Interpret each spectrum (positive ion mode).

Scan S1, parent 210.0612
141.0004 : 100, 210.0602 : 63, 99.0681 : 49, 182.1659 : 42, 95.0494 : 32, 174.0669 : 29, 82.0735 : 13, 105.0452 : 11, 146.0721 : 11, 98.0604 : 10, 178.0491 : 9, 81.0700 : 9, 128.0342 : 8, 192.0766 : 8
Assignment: No annotation. Observed at 4.7 min. CE 30.

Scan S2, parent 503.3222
117.0851 : 100, 137.0598 : 74 = C8H9O2+, 311.1282 : 31, 175.0756 : 27 = C11H11O2+, 123.1169 : 24 = C9H15+, 81.0700 : 22 = C6H9+, 93.0701 : 22 = C7H9+, 121.1012 : 18 = C9H13+, 95.0857 : 17 = C7H11+, 249.1851 : 15 = C16H25O2+, 323.1287 : 15, 109.1012 : 14 = C8H13+, 161.0595 : 14 = C10H9O2+, 251.1072 : 14 = C17H15O2+
Assignment: Ion formula C26H47O9+; adduct and structure open. A better scan would help confirm this. Estimated probability 0.91. Observed at 4.7 min. CE 30.

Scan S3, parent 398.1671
138.1279 : 100 = C9H16N+, 236.1140 : 68 = C10H22NOS2+, 93.0700 : 47 = C7H9+, 85.0285 : 33 = C4H5O2+, 69.0701 : 25 = C5H9+, 121.1013 : 23 = C9H13+, 82.0652 : 21 = C5H8N+, 96.0808 : 21 = C6H10N+, 79.0544 : 16 = C6H7+, 95.0856 : 14 = C7H11+, 81.0701 : 13 = C6H9+, 170.1000 : 13 = C9H16NS+, 155.0891 : 12 = C9H15S+, 127.0391 : 9 = C6H7O3+
Assignment: Tentatively 8-methylthiooctylglucosinolate, CSCCCCCCCCC(=NO)SC1OC(CO)C(O)C(O)C1O or a related isomer (C16H31NO6S2, [M+H]+). Estimated probability 0.63. Observed at 4.7 min. CE 30.
Structure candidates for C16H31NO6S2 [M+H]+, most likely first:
- 8-methylthiooctylglucosinolate, CSCCCCCCCCC(=NO)SC1OC(CO)C(O)C(O)C1O (0.32)
- none of these (0.68)

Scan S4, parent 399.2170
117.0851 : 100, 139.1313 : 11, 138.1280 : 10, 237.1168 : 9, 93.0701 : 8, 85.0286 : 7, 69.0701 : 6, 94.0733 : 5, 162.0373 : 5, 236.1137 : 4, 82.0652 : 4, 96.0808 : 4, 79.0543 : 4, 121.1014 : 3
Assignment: Small ions: 138.1280 C9H16N+, 93.0701 C7H9+, 85.0286 C4H5O2+, 69.0701 C5H9+. The spectrum may be mixed. Observed at 4.8 min. CE 30.

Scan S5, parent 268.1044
136.0619 : 100 = C5H6N5+ protonated adenine, 268.1043 : 19 = C10H14N5O4+ precursor
Assignment: [M+H]+ of C10H13N5O4, probably Adenosine, Nc1ncnc2c1ncn2C1OC(CO)C(O)C1O. Estimated probability 0.73. Observed at 4.8 min. CE 30.
Structure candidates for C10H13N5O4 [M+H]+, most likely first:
- Adenosine, Nc1ncnc2c1ncn2C1OC(CO)C(O)C1O (0.73)
- none of these (0.27)

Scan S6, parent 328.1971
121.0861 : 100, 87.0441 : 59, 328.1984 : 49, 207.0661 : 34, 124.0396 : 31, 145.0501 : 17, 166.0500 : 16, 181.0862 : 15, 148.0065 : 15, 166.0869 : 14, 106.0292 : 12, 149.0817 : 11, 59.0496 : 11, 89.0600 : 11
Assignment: Small ions: 124.0396 C6H6NO2+, 121.0861 C5H13O3+, 89.0600 C4H9O2+, 87.0441 C4H7O2+, 59.0496 C3H7O+. Observed at 4.8 min. CE 30.

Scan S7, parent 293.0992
116.0707 : 100 = C5H10NO2+, 70.0653 : 27 = C4H8N+, 229.1008 : 24 = C10H17N2O2S+ (CH4OS lost), 114.0374 : 20 = C5H8NS+, 178.0358 : 14 = C6H12NOS2+, 293.0988 : 6 = C11H21N2O3S2+ precursor, 275.0884 : 4, 211.0900 : 3, 130.0321 : 2
Assignment: Likely formula C11H20N2O3S2 ([M+H]+, ion C11H21N2O3S2+). Estimated probability 0.86. Observed at 4.8 min. CE 30.

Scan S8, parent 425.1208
425.1212 : 100 = C21H22NaO8+ precursor, 263.0683 : 21 = C15H12NaO3+, 263.0998 : 1, 130.0503 : 1, 219.7913 : 1, 355.3134 : 1, 186.9949 : 1
Assignment: Ion formula C21H22NaO8+; adduct and structure open. A better scan would help confirm this. Estimated probability 0.95. Observed at 4.8 min. CE 30.

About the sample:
Source: Arabidopsis thaliana
Acquired on: Thermo Q Exactive HF hybrid Orbitrap
Method: HILIC amide, positive mode
Material: plant tissue
Title: Arabidopsis Nit1 knockout metabolomics
